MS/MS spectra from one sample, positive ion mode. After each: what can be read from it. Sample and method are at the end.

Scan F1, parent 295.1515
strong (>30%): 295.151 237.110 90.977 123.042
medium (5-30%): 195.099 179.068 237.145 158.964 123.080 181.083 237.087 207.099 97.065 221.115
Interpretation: Tentative composition C14H24NaO5+. (p = 0.58). Eluted at 386 s.
Fragment ions: 295.151 C14H24NaO5+ precursor | 237.145 C12H22NaO3+ | 237.110 C11H18NaO4+ | 221.115 C11H18NaO3+ | 207.099 C10H16NaO3+ | 195.099 C9H16NaO3+ | 181.083 C8H14NaO3+ | 179.068 C8H12NaO3+ | 123.080 C8H11O+ | 123.042 C5H8NaO2+ | 97.065 C6H9O+

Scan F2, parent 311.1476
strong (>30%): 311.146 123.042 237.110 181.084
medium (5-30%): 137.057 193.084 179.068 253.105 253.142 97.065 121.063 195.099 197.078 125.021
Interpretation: C14H24NaO6+; most likely C14H24O6 as [M+Na]+. No structure assigned. (p = 0.86). Eluted at 389 s.
Fragment ions: 311.146 C14H24NaO6+ precursor | 253.142 C12H22NaO4+ | 253.105 C11H18NaO5+ | 237.110 C11H18NaO4+ | 197.078 C8H14NaO4+ | 195.099 C9H16NaO3+ | 193.084 C9H14NaO3+ | 181.084 C8H14NaO3+ | 179.068 C8H12NaO3+ | 137.057 C6H10NaO2+ | 125.021 C4H6NaO3+ | 123.042 C5H8NaO2+ | 121.063 C6H10NaO+ | 97.065 C6H9O+

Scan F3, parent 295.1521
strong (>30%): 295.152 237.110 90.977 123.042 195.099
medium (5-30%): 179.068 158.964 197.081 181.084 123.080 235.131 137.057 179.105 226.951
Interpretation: Tentative composition C14H24NaO5+. (p = 0.58). Eluted at 392 s.
Fragment ions: 295.152 C14H24NaO5+ precursor | 237.110 C11H18NaO4+ | 235.131 C12H20NaO3+ | 197.081 C10H13O4+ | 195.099 C9H16NaO3+ | 181.084 C8H14NaO3+ | 179.068 C8H12NaO3+ | 137.057 C6H10NaO2+ | 123.080 C8H11O+ | 123.042 C5H8NaO2+

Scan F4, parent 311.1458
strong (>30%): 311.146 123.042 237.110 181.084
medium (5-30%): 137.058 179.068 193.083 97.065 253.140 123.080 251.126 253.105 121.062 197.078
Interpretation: C14H24NaO6+; most likely C14H24O6 as [M+Na]+. No structure assigned. (p = 0.85). Eluted at 394 s.
Fragment ions: 311.146 C14H24NaO6+ precursor | 253.140 C12H22NaO4+ | 253.105 C11H18NaO5+ | 251.126 C12H20NaO4+ | 237.110 C11H18NaO4+ | 197.078 C8H14NaO4+ | 193.083 C9H14NaO3+ | 181.084 C8H14NaO3+ | 179.068 C8H12NaO3+ | 137.058 C6H10NaO2+ | 123.080 C8H11O+ | 123.042 C5H8NaO2+ | 121.062 C6H10NaO+ | 97.065 C6H9O+

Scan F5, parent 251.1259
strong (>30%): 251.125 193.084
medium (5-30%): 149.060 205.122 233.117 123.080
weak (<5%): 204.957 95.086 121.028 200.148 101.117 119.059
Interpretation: C12H20NaO4+; most likely C12H20O4 as [M+Na]+. No structure assigned. (p = 0.71). Eluted at 395 s.
Fragment ions: 251.125 C12H20NaO4+ precursor | 193.084 C9H14NaO3+ | 149.060 C9H9O2+ | 123.080 C8H11O+ | 121.028 C7H5O2+ | 95.086 C7H11+

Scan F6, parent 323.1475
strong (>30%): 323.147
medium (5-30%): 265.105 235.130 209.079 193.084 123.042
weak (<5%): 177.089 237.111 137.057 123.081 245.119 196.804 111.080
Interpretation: C15H24NaO6+; most likely C15H24O6 as [M+Na]+. No structure assigned. (p = 0.86). Eluted at 396 s.
Fragment ions: 323.147 C15H24NaO6+ precursor | 265.105 C12H18NaO5+ | 237.111 C13H17O4+ | 235.130 C12H20NaO3+ | 209.079 C9H14NaO4+ | 193.084 C9H14NaO3+ | 177.089 C9H14NaO2+ | 137.057 C6H10NaO2+ | 123.081 C8H11O+ | 123.042 C5H8NaO2+ | 111.080 C7H11O+

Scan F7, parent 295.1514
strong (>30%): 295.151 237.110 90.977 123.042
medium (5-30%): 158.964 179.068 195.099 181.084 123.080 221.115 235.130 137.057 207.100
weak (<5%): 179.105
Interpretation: Tentative composition C14H24NaO5+. (p = 0.58). Eluted at 397 s.
Fragment ions: 295.151 C14H24NaO5+ precursor | 237.110 C11H18NaO4+ | 235.130 C12H20NaO3+ | 221.115 C11H18NaO3+ | 207.100 C10H16NaO3+ | 195.099 C9H16NaO3+ | 181.084 C8H14NaO3+ | 179.105 C9H16NaO2+ | 179.068 C8H12NaO3+ | 137.057 C6H10NaO2+ | 123.080 C8H11O+ | 123.042 C5H8NaO2+

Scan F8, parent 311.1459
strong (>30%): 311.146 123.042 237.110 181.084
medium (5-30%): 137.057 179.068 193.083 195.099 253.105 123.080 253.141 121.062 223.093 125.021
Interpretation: C14H24NaO6+; most likely C14H24O6 as [M+Na]+. No structure assigned. (p = 0.85). Eluted at 399 s.
Fragment ions: 311.146 C14H24NaO6+ precursor | 253.141 C12H22NaO4+ | 253.105 C11H18NaO5+ | 237.110 C11H18NaO4+ | 195.099 C9H16NaO3+ | 193.083 C9H14NaO3+ | 181.084 C8H14NaO3+ | 179.068 C8H12NaO3+ | 137.057 C6H10NaO2+ | 125.021 C4H6NaO3+ | 123.080 C8H11O+ | 123.042 C5H8NaO2+ | 121.062 C6H10NaO+

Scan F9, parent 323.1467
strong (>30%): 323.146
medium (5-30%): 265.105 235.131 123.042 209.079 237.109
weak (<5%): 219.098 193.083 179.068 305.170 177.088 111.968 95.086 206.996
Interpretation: C15H24NaO6+; most likely C15H24O6 as [M+Na]+. No structure assigned. (p = 0.84). Eluted at 402 s.
Fragment ions: 323.146 C15H24NaO6+ precursor | 265.105 C12H18NaO5+ | 237.109 C11H18NaO4+ | 235.131 C12H20NaO3+ | 219.098 C11H16NaO3+ | 209.079 C9H14NaO4+ | 193.083 C9H14NaO3+ | 179.068 C8H12NaO3+ | 177.088 C9H14NaO2+ | 123.042 C5H8NaO2+ | 95.086 C7H11+

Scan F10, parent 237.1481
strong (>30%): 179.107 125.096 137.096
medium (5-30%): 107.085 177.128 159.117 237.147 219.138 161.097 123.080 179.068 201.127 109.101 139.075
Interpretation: C14H21O3+; most likely C14H20O3 as [M+H]+. No structure assigned. (p = 0.77). Eluted at 404 s.
Fragment ions: 237.147 C14H21O3+ precursor | 219.138 C14H19O2+ | 201.127 C14H17O+ | 179.107 C11H15O2+ | 177.128 C12H17O+ | 161.097 C11H13O+ | 159.117 C12H15+ | 139.075 C8H11O2+ | 137.096 C9H13O+ | 125.096 C8H13O+ | 123.080 C8H11O+ | 109.101 C8H13+ | 107.085 C8H11+
Possible structures for C14H20O3 [M+H]+ (probability): CC(=O)C=C(C)C12OOC(C=C1C)CC2(C)C: 0.34 | CC(=O)C=C(C)C12OC1(C)C1OC1CC2(C)C: 0.06 | CC(=O)CCCC(C)=CC1CC(C)=CC(=O)O1: 0.04 | not listed: 0.56

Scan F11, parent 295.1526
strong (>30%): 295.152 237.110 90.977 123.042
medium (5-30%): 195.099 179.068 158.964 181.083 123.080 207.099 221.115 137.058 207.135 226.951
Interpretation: Tentative composition C14H24NaO5+. (p = 0.58). Eluted at 407 s.
Fragment ions: 295.152 C14H24NaO5+ precursor | 237.110 C11H18NaO4+ | 221.115 C11H18NaO3+ | 207.135 C11H20NaO2+ | 207.099 C10H16NaO3+ | 195.099 C9H16NaO3+ | 181.083 C8H14NaO3+ | 179.068 C8H12NaO3+ | 137.058 C6H10NaO2+ | 123.080 C8H11O+ | 123.042 C5H8NaO2+

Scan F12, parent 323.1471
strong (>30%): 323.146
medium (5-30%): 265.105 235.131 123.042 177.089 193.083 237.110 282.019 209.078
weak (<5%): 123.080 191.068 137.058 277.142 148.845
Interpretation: C15H24NaO6+; most likely C15H24O6 as [M+Na]+. No structure assigned. (p = 0.86). Eluted at 407 s.
Fragment ions: 323.146 C15H24NaO6+ precursor | 265.105 C12H18NaO5+ | 237.110 C11H18NaO4+ | 235.131 C12H20NaO3+ | 209.078 C9H14NaO4+ | 193.083 C9H14NaO3+ | 191.068 C9H12NaO3+ | 177.089 C9H14NaO2+ | 137.058 C6H10NaO2+ | 123.080 C8H11O+ | 123.042 C5H8NaO2+

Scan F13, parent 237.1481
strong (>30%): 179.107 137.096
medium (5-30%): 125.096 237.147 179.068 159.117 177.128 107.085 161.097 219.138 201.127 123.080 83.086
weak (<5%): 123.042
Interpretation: C14H21O3+; most likely C14H20O3 as [M+H]+. No structure assigned. (p = 0.76). Eluted at 409 s.
Fragment ions: 237.147 C14H21O3+ precursor | 219.138 C14H19O2+ | 201.127 C14H17O+ | 179.107 C11H15O2+ | 177.128 C12H17O+ | 161.097 C11H13O+ | 159.117 C12H15+ | 137.096 C9H13O+ | 125.096 C8H13O+ | 123.080 C8H11O+ | 107.085 C8H11+ | 83.086 C6H11+
Possible structures for C14H20O3 [M+H]+ (probability): CC(=O)C=C(C)C12OOC(C=C1C)CC2(C)C: 0.34 | CC(=O)C=C(C)C12OC1(C)C1OC1CC2(C)C: 0.06 | CC(=O)CCCC(C)=CC1CC(C)=CC(=O)O1: 0.04 | not listed: 0.56

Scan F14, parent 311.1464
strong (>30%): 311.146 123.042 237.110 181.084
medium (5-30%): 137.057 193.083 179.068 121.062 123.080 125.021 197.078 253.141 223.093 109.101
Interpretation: C14H24NaO6+; most likely C14H24O6 as [M+Na]+. No structure assigned. (p = 0.86). Eluted at 410 s.
Fragment ions: 311.146 C14H24NaO6+ precursor | 253.141 C12H22NaO4+ | 237.110 C11H18NaO4+ | 223.093 C10H16NaO4+ | 197.078 C8H14NaO4+ | 193.083 C9H14NaO3+ | 181.084 C8H14NaO3+ | 179.068 C8H12NaO3+ | 137.057 C6H10NaO2+ | 125.021 C4H6NaO3+ | 123.080 C8H11O+ | 123.042 C5H8NaO2+ | 121.062 C6H10NaO+ | 109.101 C8H13+

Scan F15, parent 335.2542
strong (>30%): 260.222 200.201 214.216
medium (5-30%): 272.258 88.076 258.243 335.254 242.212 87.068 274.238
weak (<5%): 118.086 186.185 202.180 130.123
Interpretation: Losses from the precursor: C2H5NO2 to 260.222. Low-mass fragments fit 88.076 C4H10NO+. Ranked ion formulas (unconfirmed): C16H35N2O5+ 0.46. Eluted at 412 s.

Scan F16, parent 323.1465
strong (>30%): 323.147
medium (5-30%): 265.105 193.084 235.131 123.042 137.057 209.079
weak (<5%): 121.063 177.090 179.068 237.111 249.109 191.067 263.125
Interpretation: C15H24NaO6+; most likely C15H24O6 as [M+Na]+. No structure assigned. (p = 0.86). Eluted at 412 s.
Fragment ions: 323.147 C15H24NaO6+ precursor | 265.105 C12H18NaO5+ | 263.125 C13H20NaO4+ | 237.111 C13H17O4+ | 235.131 C12H20NaO3+ | 209.079 C9H14NaO4+ | 193.084 C9H14NaO3+ | 191.067 C9H12NaO3+ | 179.068 C8H12NaO3+ | 177.090 C9H14NaO2+ | 137.057 C6H10NaO2+ | 123.042 C5H8NaO2+ | 121.063 C6H10NaO+

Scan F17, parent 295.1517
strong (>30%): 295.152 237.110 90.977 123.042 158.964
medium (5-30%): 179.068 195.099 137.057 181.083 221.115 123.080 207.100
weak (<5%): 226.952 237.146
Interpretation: Tentative composition C14H24NaO5+. (p = 0.58). Eluted at 413 s.
Fragment ions: 295.152 C14H24NaO5+ precursor | 237.146 C12H22NaO3+ | 237.110 C11H18NaO4+ | 221.115 C11H18NaO3+ | 207.100 C10H16NaO3+ | 195.099 C9H16NaO3+ | 181.083 C8H14NaO3+ | 179.068 C8H12NaO3+ | 137.057 C6H10NaO2+ | 123.080 C8H11O+ | 123.042 C5H8NaO2+

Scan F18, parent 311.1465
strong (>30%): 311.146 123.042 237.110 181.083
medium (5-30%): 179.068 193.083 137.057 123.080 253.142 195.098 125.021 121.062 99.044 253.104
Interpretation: C14H24NaO6+; most likely C14H24O6 as [M+Na]+. No structure assigned. (p = 0.86). Eluted at 415 s.
Fragment ions: 311.146 C14H24NaO6+ precursor | 253.142 C12H22NaO4+ | 253.104 C11H18NaO5+ | 237.110 C11H18NaO4+ | 195.098 C9H16NaO3+ | 193.083 C9H14NaO3+ | 181.083 C8H14NaO3+ | 179.068 C8H12NaO3+ | 137.057 C6H10NaO2+ | 125.021 C4H6NaO3+ | 123.080 C8H11O+ | 123.042 C5H8NaO2+ | 121.062 C6H10NaO+ | 99.044 C5H7O2+

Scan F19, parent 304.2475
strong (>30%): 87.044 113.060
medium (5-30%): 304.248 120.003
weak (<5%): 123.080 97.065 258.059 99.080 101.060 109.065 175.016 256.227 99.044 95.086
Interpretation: Low-mass fragments fit 87.044 C4H7O2+. Ranked ion formulas (unconfirmed): C16H34NO4+ 0.30. Eluted at 417 s.

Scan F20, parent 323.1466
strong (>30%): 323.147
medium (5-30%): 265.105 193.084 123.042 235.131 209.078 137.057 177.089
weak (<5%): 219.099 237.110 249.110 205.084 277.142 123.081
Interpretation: C15H24NaO6+; most likely C15H24O6 as [M+Na]+. No structure assigned. (p = 0.87). Eluted at 417 s.
Fragment ions: 323.147 C15H24NaO6+ precursor | 277.142 C14H22NaO4+ | 265.105 C12H18NaO5+ | 249.110 C12H18NaO4+ | 237.110 C11H18NaO4+ | 235.131 C12H20NaO3+ | 219.099 C11H16NaO3+ | 209.078 C9H14NaO4+ | 205.084 C10H14NaO3+ | 193.084 C9H14NaO3+ | 177.089 C9H14NaO2+ | 137.057 C6H10NaO2+ | 123.081 C8H11O+ | 123.042 C5H8NaO2+

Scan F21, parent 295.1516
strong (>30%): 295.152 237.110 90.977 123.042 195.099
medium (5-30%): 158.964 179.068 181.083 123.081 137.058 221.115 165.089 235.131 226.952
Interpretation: Tentative composition C14H24NaO5+. (p = 0.58). Eluted at 418 s.
Fragment ions: 295.152 C14H24NaO5+ precursor | 237.110 C11H18NaO4+ | 235.131 C12H20NaO3+ | 221.115 C11H18NaO3+ | 195.099 C9H16NaO3+ | 181.083 C8H14NaO3+ | 179.068 C8H12NaO3+ | 165.089 C8H14NaO2+ | 137.058 C6H10NaO2+ | 123.081 C8H11O+ | 123.042 C5H8NaO2+

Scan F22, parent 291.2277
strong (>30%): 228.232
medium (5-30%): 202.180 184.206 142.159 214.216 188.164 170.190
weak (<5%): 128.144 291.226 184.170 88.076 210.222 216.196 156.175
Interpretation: Composition C14H31N2O4+; not identified further. A better scan would help confirm this. Eluted at 419 s.

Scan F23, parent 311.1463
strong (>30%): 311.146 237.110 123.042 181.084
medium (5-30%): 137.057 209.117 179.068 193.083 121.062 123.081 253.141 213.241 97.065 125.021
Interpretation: C14H24NaO6+; most likely C14H24O6 as [M+Na]+. No structure assigned. (p = 0.85). Eluted at 421 s.
Fragment ions: 311.146 C14H24NaO6+ precursor | 253.141 C12H22NaO4+ | 237.110 C11H18NaO4+ | 209.117 C12H17O3+ | 193.083 C9H14NaO3+ | 181.084 C8H14NaO3+ | 179.068 C8H12NaO3+ | 137.057 C6H10NaO2+ | 125.021 C4H6NaO3+ | 123.081 C8H11O+ | 123.042 C5H8NaO2+ | 121.062 C6H10NaO+ | 97.065 C6H9O+

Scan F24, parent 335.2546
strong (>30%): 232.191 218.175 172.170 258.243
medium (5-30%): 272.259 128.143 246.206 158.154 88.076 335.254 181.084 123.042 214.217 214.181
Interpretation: Low-mass fragments fit 172.170 C10H22NO+, 158.154 C9H20NO+, 128.143 C8H18N+, 88.076 C4H10NO+. Ranked ion formulas (unconfirmed): C16H35N2O5+ 0.08. Eluted at 422 s.

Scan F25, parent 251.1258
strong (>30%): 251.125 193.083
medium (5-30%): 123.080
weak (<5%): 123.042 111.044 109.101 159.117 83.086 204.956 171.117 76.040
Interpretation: C12H20NaO4+; most likely C12H20O4 as [M+Na]+. No structure assigned. (p = 0.73). Eluted at 423 s.
Fragment ions: 251.125 C12H20NaO4+ precursor | 193.083 C9H14NaO3+ | 123.080 C8H11O+ | 123.042 C5H8NaO2+

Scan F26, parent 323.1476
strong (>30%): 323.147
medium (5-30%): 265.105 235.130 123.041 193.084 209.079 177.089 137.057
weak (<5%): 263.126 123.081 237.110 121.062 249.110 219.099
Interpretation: C15H24NaO6+; most likely C15H24O6 as [M+Na]+. No structure assigned. (p = 0.87). Eluted at 423 s.
Fragment ions: 323.147 C15H24NaO6+ precursor | 265.105 C12H18NaO5+ | 263.126 C13H20NaO4+ | 249.110 C12H18NaO4+ | 237.110 C11H18NaO4+ | 235.130 C12H20NaO3+ | 219.099 C11H16NaO3+ | 209.079 C9H14NaO4+ | 193.084 C9H14NaO3+ | 177.089 C9H14NaO2+ | 137.057 C6H10NaO2+ | 123.081 C8H11O+ | 123.041 C5H8NaO2+ | 121.062 C6H10NaO+

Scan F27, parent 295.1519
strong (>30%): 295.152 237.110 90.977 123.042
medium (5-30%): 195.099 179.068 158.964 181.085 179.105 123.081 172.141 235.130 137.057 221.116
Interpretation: Tentative composition C14H24NaO5+. (p = 0.58). Eluted at 423 s.
Fragment ions: 295.152 C14H24NaO5+ precursor | 237.110 C11H18NaO4+ | 235.130 C12H20NaO3+ | 221.116 C11H18NaO3+ | 195.099 C9H16NaO3+ | 181.085 C8H14NaO3+ | 179.105 C9H16NaO2+ | 179.068 C8H12NaO3+ | 137.057 C6H10NaO2+ | 123.081 C8H11O+ | 123.042 C5H8NaO2+

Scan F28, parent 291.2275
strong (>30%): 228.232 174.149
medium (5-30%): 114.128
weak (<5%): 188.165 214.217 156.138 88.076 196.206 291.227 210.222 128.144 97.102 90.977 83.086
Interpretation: Tentative composition C14H31N2O4+. Eluted at 425 s.

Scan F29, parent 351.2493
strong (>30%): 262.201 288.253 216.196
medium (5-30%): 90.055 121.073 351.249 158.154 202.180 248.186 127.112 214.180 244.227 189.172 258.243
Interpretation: Tentative composition C16H35N2O6+. (p = 0.73). Eluted at 425 s.
Fragment ions: 351.249 C16H35N2O6+ precursor | 262.201 C13H28NO4+ | 258.243 C15H32NO2+ | 248.186 C12H26NO4+ | 244.227 C14H30NO2+ | 216.196 C12H26NO2+ | 214.180 C12H24NO2+ | 202.180 C11H24NO2+ | 158.154 C9H20NO+ | 127.112 C8H15O+ | 90.055 C3H8NO2+

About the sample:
Sample origin: Escherichia coli
Mass spectrometer: Q Exactive
Preparation in this study: Extracts of bacterial cultures analysed by LC-MS/MS on a Q Exactive for feature-based molecular networking.
Strain: Nissle
Dataset: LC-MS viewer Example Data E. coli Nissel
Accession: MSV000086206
